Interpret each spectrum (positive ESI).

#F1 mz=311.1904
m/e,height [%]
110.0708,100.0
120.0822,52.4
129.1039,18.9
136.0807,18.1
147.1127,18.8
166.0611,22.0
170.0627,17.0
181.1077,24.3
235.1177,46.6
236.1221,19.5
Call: Small ions: 110.0708 C5H8N3+. Often a marker: 110.0708 (histidine immonium); isomers are possible. Elutes at 178 s.

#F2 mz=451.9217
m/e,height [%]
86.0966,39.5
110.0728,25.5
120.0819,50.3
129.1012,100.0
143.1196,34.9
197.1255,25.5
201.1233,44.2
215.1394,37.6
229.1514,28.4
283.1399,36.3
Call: Small ions: 86.0966 C5H12N+. Often a marker: 86.0966 (leucine or isoleucine immonium); isomers are possible. Elutes at 220 s.

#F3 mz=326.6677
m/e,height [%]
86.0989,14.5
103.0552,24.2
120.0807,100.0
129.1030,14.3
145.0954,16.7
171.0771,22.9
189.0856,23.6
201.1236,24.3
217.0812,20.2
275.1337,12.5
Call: Small ions: 120.0807 C8H10N+. Often a marker: 120.0807 (phenylalanine immonium); isomers are possible. Elutes at 224 s.

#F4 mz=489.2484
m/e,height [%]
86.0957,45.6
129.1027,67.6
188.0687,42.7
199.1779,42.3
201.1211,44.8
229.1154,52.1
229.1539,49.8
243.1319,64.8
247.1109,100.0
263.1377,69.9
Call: Small ions: 86.0957 C5H12N+. Often a marker: 86.0957 (leucine or isoleucine immonium); isomers are possible. Elutes at 230 s.

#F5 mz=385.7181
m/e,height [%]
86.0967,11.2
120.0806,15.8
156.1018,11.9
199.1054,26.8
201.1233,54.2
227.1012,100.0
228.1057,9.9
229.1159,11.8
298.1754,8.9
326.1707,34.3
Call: Small ions: 156.1018 C8H14NO2+, 120.0806 C8H10N+, 86.0967 C5H12N+. Often a marker: 120.0806 (phenylalanine immonium); isomers are possible. Elutes at 235 s.

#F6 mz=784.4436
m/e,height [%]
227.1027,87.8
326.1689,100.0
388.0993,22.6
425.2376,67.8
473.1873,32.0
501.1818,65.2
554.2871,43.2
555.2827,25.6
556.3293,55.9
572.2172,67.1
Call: Ion formula probably C36H62N7O12+. Estimated probability 0.51. Elutes at 259 s.

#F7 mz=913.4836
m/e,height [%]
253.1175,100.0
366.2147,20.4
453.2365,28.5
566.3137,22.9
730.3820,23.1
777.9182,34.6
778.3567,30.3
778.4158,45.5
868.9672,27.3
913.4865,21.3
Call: Unknown. Elutes at 310 s.

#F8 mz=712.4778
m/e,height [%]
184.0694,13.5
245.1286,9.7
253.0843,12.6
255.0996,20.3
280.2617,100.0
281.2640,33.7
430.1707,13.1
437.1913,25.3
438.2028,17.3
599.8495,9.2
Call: No confident match or formula. Elutes at 373 s.

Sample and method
Organism: Homo sapiens
Mass spectrometer: maXis
Preparation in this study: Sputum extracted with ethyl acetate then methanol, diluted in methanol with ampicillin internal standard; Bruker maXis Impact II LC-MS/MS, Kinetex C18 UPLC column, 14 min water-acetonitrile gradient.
Extract: ethyl acetate and methanol
Material: sputum
Method: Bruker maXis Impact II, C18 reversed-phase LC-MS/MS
Clinical group: cystic fibrosis
Dataset: Longitudinal CF Sputum Samples
